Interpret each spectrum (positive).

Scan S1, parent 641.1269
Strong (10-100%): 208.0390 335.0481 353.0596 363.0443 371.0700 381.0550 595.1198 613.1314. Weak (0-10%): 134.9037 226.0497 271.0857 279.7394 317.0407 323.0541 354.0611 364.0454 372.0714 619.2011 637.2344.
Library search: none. Ranked ion formulas (unconfirmed): C29H25N2O15+, score 0.10. Neutral losses: CO to 613.1314, CH2O2 to 595.1198. RT 2.3 min.

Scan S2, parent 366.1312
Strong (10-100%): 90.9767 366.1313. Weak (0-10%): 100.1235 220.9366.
The ion is C19H21NNaO5+. This ion alone may not settle the call. RT 4.9 min.

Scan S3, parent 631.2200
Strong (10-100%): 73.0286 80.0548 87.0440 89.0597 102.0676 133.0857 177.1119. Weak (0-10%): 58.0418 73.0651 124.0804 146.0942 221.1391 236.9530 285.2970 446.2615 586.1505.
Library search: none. No confident formula. RT 5.7 min.

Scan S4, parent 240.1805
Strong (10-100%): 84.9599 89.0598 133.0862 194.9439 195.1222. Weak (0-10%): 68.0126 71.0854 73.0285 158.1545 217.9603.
Tentatively 3,6,9,12-Tetraoxatetradecan-1-ol, CCOCCOCCOCCOCCO or a related isomer (C10H22O5, [M+NH4]+). Confidence 0.52. RT 2.0 min.
Possible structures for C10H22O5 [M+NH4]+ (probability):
  3,6,9,12-Tetraoxatetradecan-1-ol, CCOCCOCCOCCOCCO, p=0.42
  none of these, p=0.58
Peak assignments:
  m/z 195.1222 C8H19O5+ (C2H7N lost)
  m/z 158.1545 C9H20NO+ (CH6O4 lost)
  m/z 89.0598 C4H9O2+ (C6H17NO3 lost)
  m/z 73.0285 C3H5O2+ (C7H21NO3 lost)
  m/z 71.0854 C5H11+ (C5H15NO5 lost)

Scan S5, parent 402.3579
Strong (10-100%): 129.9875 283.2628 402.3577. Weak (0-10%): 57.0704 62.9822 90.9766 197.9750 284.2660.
Ion formula probably C23H48NO4+. Confidence 0.60. RT 6.4 min.
Possible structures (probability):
  2-hexadecanoyloxyethyl-bis(2-hydroxyethyl)-methylazanium, CCCCCCCCCCCCCCCC(=O)OCC[N+](C)(CCO)CCO as [M]+, p=0.37
  2-(2-prop-2-enoxyethoxy)ethyl hexadecanoate, C=CCOCCOCCOC(=O)CCCCCCCCCCCCCCC as [M+NH4]+, p=0.04
  none of these, p=0.59
Peak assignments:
  m/z 402.3577 C23H48NO4+ (precursor)
  m/z 283.2628 C18H35O2+ (C5H13NO2 lost)
  m/z 57.0704 C4H9+

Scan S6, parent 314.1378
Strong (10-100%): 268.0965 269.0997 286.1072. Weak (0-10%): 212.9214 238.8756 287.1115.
[M+H]+ of C18H19NO4, probably Coumarin 314, CCOC(=O)c1cc2cc3c4c(c2oc1=O)CCCN4CCC3. Class: Coumarins and derivatives. Confidence 0.87. RT 7.9 min.
Possible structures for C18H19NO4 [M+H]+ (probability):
  Coumarin 314, CCOC(=O)c1cc2cc3c4c(c2oc1=O)CCCN4CCC3, p=0.87
  none of these, p=0.13
Peak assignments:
  m/z 286.1072 C16H16NO4+ (C2H4 lost)
  m/z 268.0965 C16H14NO3+ (C2H6O lost)

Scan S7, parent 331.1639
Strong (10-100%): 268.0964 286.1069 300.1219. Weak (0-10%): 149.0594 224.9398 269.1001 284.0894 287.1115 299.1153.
[M+NH4]+ of C18H19NO4, probably Coumarin 314, CCOC(=O)c1cc2cc3c4c(c2oc1=O)CCCN4CCC3. Class: Coumarins and derivatives. Confidence 0.86. RT 4.9 min.
Possible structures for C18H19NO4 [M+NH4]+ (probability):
  Coumarin 314, CCOC(=O)c1cc2cc3c4c(c2oc1=O)CCCN4CCC3, p=0.86
  none of these, p=0.14
Peak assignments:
  m/z 300.1219 C17H18NO4+ (CH5N lost)
  m/z 286.1069 C16H16NO4+ (C2H7N lost)
  m/z 268.0964 C16H14NO3+ (*C(=O)c1cc2cc3c4c(c2oc1=O)CCCN4CCC3)
  m/z 149.0594 C9H9O2+ (C9H14N2O2 lost)

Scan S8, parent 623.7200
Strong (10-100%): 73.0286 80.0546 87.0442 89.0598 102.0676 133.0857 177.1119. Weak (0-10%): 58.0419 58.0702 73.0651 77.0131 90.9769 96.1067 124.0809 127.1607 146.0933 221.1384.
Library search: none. No confident formula. RT 5.3 min.

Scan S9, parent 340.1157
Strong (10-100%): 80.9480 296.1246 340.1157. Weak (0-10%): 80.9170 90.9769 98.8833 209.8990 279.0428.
Ion formula probably C17H19NNaO5+. This ion alone may not settle the call. Confidence 0.56. RT 4.2 min.
Peak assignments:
  m/z 340.1157 C17H19NNaO5+ (precursor)
  m/z 296.1246 C16H19NNaO3+ (CO2 lost)

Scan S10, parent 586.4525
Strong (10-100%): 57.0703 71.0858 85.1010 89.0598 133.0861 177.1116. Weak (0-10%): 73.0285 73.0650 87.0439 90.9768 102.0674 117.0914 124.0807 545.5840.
Tentatively CCCCCCCCCCCOCCOCCOCCOCCOCCOCCOCCOCCOCCO or a related isomer (C29H60O10, [M+NH4]+). Confidence 0.53. RT 6.6 min.
Possible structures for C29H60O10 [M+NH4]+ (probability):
  CCCCCCCCCCCOCCOCCOCCOCCOCCOCCOCCOCCOCCO, p=0.53
  none of these, p=0.47
Peak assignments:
  m/z 177.1116 C8H17O4+
  m/z 133.0861 C6H13O3+
  m/z 89.0598 C4H9O2+
  m/z 87.0439 C4H7O2+
  m/z 85.1010 C6H13+
  m/z 73.0285 C3H5O2+
  m/z 71.0858 C5H11+
  m/z 57.0703 C4H9+

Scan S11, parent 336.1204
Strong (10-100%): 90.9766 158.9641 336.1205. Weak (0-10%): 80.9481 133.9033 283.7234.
The ion is C18H19NNaO4+. This ion alone may not settle the call. RT 7.3 min.

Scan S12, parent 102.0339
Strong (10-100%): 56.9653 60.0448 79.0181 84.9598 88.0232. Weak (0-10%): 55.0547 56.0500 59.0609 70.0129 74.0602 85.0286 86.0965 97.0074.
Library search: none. No confident formula. RT 0.1 min.

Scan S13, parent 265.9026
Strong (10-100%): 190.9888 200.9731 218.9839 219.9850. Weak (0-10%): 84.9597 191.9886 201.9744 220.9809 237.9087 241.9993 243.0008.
Reads as inorganic or metal-containing ion. Confidence 0.80. RT 0.2 min.

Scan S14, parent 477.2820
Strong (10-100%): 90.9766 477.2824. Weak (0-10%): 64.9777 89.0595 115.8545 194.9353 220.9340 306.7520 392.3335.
Ion formula probably C25H42NaO7+. This ion alone may not settle the call. RT 6.7 min.

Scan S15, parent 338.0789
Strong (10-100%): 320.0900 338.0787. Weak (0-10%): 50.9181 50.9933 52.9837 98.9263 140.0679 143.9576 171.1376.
The ion is C17H17KNO4+. This ion alone may not settle the call. RT 4.9 min.

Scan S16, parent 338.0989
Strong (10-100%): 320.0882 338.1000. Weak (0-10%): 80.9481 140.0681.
C17H17NNaO5+; most likely C17H17NO5 as [M+Na]+. No structure assigned. This ion alone may not settle the call. Confidence 0.82. RT 3.9 min.
Peak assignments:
  m/z 338.1000 C17H17NNaO5+ (precursor)
  m/z 320.0882 C17H15NNaO4+ (H2O lost)
  m/z 140.0681 C5H11NNaO2+ (C12H6O3 lost)

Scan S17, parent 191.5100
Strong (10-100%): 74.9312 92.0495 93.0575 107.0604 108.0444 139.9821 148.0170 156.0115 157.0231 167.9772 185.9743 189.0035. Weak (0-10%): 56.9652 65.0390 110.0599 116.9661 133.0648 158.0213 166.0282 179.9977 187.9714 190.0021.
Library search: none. No confident formula. RT 2.8 min.

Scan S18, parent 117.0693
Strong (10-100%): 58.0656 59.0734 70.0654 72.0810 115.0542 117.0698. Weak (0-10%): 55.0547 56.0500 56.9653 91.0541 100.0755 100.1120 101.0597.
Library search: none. No confident formula. RT 4.3 min.

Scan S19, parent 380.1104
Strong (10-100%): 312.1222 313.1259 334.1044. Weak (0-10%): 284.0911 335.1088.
C19H19NNaO6+; most likely C19H19NO6 as [M+Na]+. No structure assigned. This ion alone may not settle the call. Confidence 0.82. RT 4.3 min.
Peak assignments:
  m/z 334.1044 C18H17NNaO4+ (CH2O2 lost)

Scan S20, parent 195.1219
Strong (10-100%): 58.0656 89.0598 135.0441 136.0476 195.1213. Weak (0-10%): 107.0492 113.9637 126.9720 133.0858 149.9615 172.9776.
C11H16NO2+; most likely C11H16NO2 as [M]+. No structure assigned. The selected precursor is its M+1 isotope peak. Confidence 0.79. RT 2.6 min.

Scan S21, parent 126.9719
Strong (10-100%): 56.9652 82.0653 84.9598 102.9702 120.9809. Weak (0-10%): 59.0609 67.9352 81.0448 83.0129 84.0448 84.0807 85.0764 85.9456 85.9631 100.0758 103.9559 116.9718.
Reads as inorganic or metal-containing ion. Confidence 0.80. RT 7.6 min.

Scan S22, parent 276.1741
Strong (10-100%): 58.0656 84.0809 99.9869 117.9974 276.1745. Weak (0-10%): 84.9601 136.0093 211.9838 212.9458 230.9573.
Ion formula probably C20H22N+. Confidence 0.53. RT 4.0 min.
Possible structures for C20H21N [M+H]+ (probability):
  cyclobenzaprine, CN(C)CCC=C1c2ccccc2C=Cc2ccccc21, p=0.44
  none of these, p=0.56
Peak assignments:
  m/z 276.1745 C20H22N+ (precursor)
  m/z 84.0809 C5H10N+ (C15H12 lost)
  m/z 58.0656 C3H8N+

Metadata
Instrument: Q Exactive
Preparation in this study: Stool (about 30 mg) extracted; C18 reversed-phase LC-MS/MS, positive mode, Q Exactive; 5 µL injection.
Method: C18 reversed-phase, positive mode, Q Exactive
Material: standard mix
Run type: standard
Study: SEED - Hyperbaric
